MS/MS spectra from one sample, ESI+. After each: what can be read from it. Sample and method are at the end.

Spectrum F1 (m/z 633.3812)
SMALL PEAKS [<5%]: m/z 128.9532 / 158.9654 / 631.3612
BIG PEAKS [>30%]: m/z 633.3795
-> Ion formula probably C40H49N4O3+. This scan alone may not settle the call. Elutes at 331 s.

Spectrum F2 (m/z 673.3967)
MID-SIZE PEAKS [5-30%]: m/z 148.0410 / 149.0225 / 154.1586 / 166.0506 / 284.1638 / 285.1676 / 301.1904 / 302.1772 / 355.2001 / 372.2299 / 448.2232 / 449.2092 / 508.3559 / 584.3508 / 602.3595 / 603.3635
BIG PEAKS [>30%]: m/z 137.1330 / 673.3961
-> Ion formula probably C39H53N4O6+. Elutes at 332 s.
Fragment ions: 673.3961 = C39H53N4O6+ (precursor) | 508.3559 = C36H46NO+ | 448.2232 = C26H30N3O4+ | 355.2001 = C21H27N2O3+ | 302.1772 = C21H22N2+• | 301.1904 = C18H25N2O2+ | 284.1638 = C18H22NO2+ | 166.0506 = C8H8NO3+ | 154.1586 = C10H20N+ | 149.0225 = C8H5O3+ | 137.1330 = C10H17+

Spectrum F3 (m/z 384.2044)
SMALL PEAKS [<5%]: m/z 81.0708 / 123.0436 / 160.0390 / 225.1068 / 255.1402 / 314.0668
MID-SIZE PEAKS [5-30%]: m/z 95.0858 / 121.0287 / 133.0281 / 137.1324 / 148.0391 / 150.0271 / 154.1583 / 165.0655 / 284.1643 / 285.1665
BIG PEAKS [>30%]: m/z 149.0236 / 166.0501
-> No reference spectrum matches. No formula scored well. By mass alone: 154.1583 C10H20N+, 137.1324 C10H17+, 95.0858 C7H11+. Elutes at 337 s.

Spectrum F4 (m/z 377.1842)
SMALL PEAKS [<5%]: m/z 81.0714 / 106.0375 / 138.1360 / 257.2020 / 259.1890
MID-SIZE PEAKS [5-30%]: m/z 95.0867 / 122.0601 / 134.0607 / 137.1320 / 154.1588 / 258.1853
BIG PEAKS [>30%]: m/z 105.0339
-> Ion C21H26N2NaO3+, likely [M+Na]+ of C21H26N2O3; structure open. Class: Isoindoles and derivatives. Another ion of the same compound would help confirm this. Elutes at 338 s.
Fragment ions: 258.1853 = C17H24NO+ | 154.1588 = C10H20N+ | 137.1320 = C10H17+ | 134.0607 = C8H8NO+ | 122.0601 = C7H8NO+ | 105.0339 = C7H5O+

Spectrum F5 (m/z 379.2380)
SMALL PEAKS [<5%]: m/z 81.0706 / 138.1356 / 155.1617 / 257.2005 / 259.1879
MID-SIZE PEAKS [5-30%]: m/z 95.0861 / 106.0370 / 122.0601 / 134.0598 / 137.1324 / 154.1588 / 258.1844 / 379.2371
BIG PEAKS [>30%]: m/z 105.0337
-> Tentatively N-[(5-benzamido-1,3,3-trimethylcyclohexyl)methyl]benzamide, CC1(C)CC(NC(=O)c2ccccc2)CC(C)(CNC(=O)c2ccccc2)C1 (C24H30N2O2, [M+H]+). Class: Benzene and substituted derivatives. Elutes at 339 s.
Fragment ions: 379.2371 = C24H31N2O2+ (precursor) | 258.1844 = C17H24NO+ | 154.1588 = C10H20N+ | 137.1324 = C10H17+ | 134.0598 = C8H8NO+ | 122.0601 = C7H8NO+ | 105.0337 = C7H5O+ | 95.0861 = C7H11+
Candidates for C24H30N2O2 [M+H]+, with the chance of each: 0.65 N-[(5-benzamido-1,3,3-trimethylcyclohexyl)methyl]benzamide, CC1(C)CC(NC(=O)c2ccccc2)CC(C)(CNC(=O)c2ccccc2)C1 | 0.04 N-[4-(2-benzamidopropan-2-yl)-1-methylcyclohexyl]benzamide, CC1(NC(=O)c2ccccc2)CCC(C(C)(C)NC(=O)c2ccccc2)CC1 | 0.31 other

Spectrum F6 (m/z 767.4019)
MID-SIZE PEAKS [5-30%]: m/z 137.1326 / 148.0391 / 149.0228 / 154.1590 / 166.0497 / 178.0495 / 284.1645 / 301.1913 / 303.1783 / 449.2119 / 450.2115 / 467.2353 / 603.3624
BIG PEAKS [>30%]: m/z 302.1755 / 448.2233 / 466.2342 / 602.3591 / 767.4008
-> Ion C44H55N4O8+, likely [M+H]+ of C44H54N4O8; structure open. Elutes at 340 s.
Fragment ions: 767.4008 = C44H55N4O8+ (precursor) | 602.3591 = C36H48N3O5+ | 466.2342 = C26H32N3O5+ | 450.2115 = C23H32NO8+ | 449.2119 = C31H29O3+ | 448.2233 = C26H30N3O4+ | 302.1755 = C18H24NO3+ | 301.1913 = C18H25N2O2+ | 284.1645 = C18H22NO2+ | 178.0495 = C9H8NO3+ | 166.0497 = C8H8NO3+ | 154.1590 = C10H20N+ | 149.0228 = C8H5O3+ | 148.0391 = C8H6NO2+ | 137.1326 = C10H17+

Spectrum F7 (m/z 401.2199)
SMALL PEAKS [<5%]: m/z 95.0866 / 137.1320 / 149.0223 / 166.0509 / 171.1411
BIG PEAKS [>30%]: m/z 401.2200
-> The ion is C24H30N2NaO2+. Another ion of the same compound would help confirm this. Elutes at 341 s.

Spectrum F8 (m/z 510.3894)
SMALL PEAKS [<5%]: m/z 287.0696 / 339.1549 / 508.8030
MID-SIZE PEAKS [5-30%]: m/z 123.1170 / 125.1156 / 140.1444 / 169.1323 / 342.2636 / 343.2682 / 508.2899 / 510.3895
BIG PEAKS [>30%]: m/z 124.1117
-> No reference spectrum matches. No formula scored well. By mass alone: 124.1117 C8H14N+, 123.1170 C9H15+. Elutes at 343 s.

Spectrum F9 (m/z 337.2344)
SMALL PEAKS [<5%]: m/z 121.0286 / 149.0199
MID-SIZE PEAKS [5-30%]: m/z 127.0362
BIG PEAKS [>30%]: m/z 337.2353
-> Ion formula probably C18H34NaO4+. Elutes at 346 s.
Fragment ions: 337.2353 = C18H34NaO4+ (precursor) | 127.0362 = C4H8NaO3+

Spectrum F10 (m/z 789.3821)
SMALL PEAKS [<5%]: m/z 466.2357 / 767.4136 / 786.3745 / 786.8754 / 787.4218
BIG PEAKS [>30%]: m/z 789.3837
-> Ion formula probably C44H54N4NaO8+. Another ion of the same compound would help confirm this. Elutes at 346 s.

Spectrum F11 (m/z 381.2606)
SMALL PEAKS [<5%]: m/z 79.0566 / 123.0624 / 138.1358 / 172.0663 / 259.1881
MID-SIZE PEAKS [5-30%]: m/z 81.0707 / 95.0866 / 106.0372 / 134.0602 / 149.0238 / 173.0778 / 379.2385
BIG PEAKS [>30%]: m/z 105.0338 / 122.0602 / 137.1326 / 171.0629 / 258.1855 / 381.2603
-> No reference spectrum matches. No formula scored well. By mass alone: 137.1326 C10H17+, 122.0602 C7H8NO+. Elutes at 352 s.

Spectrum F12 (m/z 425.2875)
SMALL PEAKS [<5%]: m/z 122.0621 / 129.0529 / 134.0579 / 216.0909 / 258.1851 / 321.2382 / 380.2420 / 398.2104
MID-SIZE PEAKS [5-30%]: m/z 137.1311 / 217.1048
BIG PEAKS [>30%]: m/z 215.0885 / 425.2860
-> Ion C22H42NaO6+, likely [M+Na]+ of C22H42O6; structure open. This scan alone may not settle the call. Elutes at 352 s.
Fragment ions: 425.2860 = C22H42NaO6+ (precursor) | 217.1048 = C8H18NaO5+ | 215.0885 = C8H16NaO5+ | 129.0529 = C4H10NaO3+

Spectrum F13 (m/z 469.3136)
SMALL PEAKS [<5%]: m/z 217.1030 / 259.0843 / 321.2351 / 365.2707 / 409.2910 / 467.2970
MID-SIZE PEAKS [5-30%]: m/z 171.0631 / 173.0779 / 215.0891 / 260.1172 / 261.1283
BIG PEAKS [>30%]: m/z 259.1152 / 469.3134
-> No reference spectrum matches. Formula candidates: C24H46NaO7+ (62% of fragment height). Elutes at 355 s.

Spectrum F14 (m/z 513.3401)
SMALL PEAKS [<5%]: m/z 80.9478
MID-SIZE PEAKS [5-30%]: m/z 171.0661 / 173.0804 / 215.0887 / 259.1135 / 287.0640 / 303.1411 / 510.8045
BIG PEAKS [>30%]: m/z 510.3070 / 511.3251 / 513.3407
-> Ion formula probably C26H50NaO8+. This scan alone may not settle the call. Elutes at 357 s.

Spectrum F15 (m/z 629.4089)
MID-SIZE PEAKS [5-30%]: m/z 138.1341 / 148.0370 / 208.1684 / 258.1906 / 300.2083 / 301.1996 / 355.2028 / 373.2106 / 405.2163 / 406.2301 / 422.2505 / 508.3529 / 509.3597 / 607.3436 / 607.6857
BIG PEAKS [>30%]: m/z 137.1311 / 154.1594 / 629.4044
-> Ion C38H53N4O4+, likely [M+H]+ of C38H52N4O4; structure open. Elutes at 358 s.
Fragment ions: 629.4044 = C38H53N4O4+ (precursor) | 509.3597 = C31H47N3O3+• | 508.3529 = C31H46N3O3+ | 406.2301 = C30H30O+• | 405.2163 = C25H29N2O3+ | 373.2106 = C21H29N2O4+ | 355.2028 = C24H25N3+• | 300.2083 = C20H28O2+• | 208.1684 = C13H22NO+ | 154.1594 = C10H20N+ | 148.0370 = C6H4N4O+•

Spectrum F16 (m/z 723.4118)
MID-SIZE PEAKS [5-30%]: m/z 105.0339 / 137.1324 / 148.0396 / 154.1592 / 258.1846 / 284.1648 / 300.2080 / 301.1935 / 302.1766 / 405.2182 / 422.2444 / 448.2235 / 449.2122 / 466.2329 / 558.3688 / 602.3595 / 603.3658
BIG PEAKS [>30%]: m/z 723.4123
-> Ion C43H55N4O6+, likely [M+H]+ of C43H54N4O6; structure open. Elutes at 360 s.
Fragment ions: 723.4123 = C43H55N4O6+ (precursor) | 558.3688 = C35H48N3O3+ | 466.2329 = C26H32N3O5+ | 449.2122 = C31H29O3+ | 448.2235 = C26H30N3O4+ | 405.2182 = C25H29N2O3+ | 302.1766 = C21H22N2+• | 300.2080 = C20H28O2+• | 284.1648 = C18H22NO2+ | 258.1846 = C17H24NO+ | 154.1592 = C10H20N+ | 148.0396 = C8H6NO2+ | 137.1324 = C10H17+ | 105.0339 = C7H5O+

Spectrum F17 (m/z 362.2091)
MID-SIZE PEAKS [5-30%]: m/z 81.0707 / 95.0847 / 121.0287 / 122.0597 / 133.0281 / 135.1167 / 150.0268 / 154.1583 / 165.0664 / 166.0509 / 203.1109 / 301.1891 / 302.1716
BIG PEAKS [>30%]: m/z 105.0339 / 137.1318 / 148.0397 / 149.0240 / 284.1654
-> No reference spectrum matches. Formula candidates: C17H33NO5P+ (60% of fragment height). By mass alone: 154.1583 C10H20N+, 137.1318 C10H17+, 135.1167 C10H15+, 122.0597 C7H8NO+. Elutes at 360 s.

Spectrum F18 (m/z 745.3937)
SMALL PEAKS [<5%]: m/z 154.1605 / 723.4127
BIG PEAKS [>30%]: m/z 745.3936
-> Ion formula probably C43H54N4NaO6+. Another ion of the same compound would help confirm this. Elutes at 361 s.

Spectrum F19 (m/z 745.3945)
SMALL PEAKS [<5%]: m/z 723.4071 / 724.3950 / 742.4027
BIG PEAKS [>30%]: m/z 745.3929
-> Ion formula probably C43H54N4NaO6+. Another ion of the same compound would help confirm this. Elutes at 362 s.

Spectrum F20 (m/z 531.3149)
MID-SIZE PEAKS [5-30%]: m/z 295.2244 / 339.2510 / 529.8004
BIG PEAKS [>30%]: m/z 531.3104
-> Ion formula probably C25H48NaO10+. Elutes at 364 s.
Fragment ions: 531.3104 = C25H48NaO10+ (precursor) | 339.2510 = C18H36NaO4+ | 295.2244 = C16H32NaO3+

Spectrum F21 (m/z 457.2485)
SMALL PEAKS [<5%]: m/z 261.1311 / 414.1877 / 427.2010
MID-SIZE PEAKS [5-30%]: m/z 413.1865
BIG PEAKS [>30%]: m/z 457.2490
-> The ion is C29H33N2O3+. Class: Benzopyrans. Elutes at 367 s.
Fragment ions: 457.2490 = C29H33N2O3+ (precursor) | 427.2010 = C27H27N2O3+ | 413.1865 = C26H25N2O3+
Candidates, with the chance of each: 0.26 CCN(CC)c1ccc2c(-c3ccccc3C(=O)OC)c3ccc(=[N+](CC)CC)cc-3oc2c1 as [M]+ | 0.04 CCN(CC)c1ccc2c(c1)Oc1cc(N(CC)CC)ccc1C21OC(=O)c2cc(C)ccc21 as [M+H]+ | 0.70 other

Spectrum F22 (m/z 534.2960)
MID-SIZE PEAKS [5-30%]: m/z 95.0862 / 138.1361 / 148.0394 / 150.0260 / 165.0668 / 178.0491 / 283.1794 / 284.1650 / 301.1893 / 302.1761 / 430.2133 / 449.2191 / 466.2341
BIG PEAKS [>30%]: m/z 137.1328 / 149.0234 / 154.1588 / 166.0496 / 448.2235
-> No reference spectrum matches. No formula scored well. Precursor loses C5H8 to 466.2341. By mass alone: 154.1588 C10H20N+, 137.1328 C10H17+. Elutes at 371 s.

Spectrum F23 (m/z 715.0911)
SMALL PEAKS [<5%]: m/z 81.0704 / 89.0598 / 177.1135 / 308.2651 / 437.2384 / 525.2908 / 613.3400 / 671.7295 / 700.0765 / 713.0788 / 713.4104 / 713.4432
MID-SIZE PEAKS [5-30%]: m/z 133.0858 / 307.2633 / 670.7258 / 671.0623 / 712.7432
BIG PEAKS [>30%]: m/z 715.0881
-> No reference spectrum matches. No formula scored well. By mass alone: 133.0858 C6H13O3+, 89.0598 C4H9O2+, 81.0704 C6H9+. Possible markers: 133.0858 (polyethylene glycol unit), 89.0598 (polyethylene glycol unit). Elutes at 382 s.

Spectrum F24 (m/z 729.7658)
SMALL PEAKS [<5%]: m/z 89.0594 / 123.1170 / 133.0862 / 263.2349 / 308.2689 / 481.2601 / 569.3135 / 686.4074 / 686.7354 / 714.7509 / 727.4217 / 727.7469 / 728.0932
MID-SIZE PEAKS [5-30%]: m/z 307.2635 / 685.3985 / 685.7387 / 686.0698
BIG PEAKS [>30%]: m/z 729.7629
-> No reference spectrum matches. No formula scored well. By mass alone: 133.0862 C6H13O3+, 123.1170 C9H15+, 89.0594 C4H9O2+. Possible markers: 133.0862 (polyethylene glycol unit), 89.0594 (polyethylene glycol unit). Elutes at 382 s.

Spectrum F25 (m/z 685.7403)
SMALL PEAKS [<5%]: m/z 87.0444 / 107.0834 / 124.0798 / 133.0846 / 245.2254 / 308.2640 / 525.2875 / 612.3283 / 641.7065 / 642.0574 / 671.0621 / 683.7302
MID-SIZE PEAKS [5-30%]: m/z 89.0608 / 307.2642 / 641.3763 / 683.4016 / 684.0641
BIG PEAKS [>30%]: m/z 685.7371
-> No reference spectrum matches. No formula scored well. By mass alone: 87.0444 C4H7O2+. Elutes at 383 s.

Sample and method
Source given for the study: Marine Sediment
Mass spectrometer: impact
Sample: extract: 50% methanol; material: marine reef sediment; method: C18 RP-UHPLC, positive mode, Bruker maXis Impact
Dataset: SEED Sediment Samples Dec 2018
MassIVE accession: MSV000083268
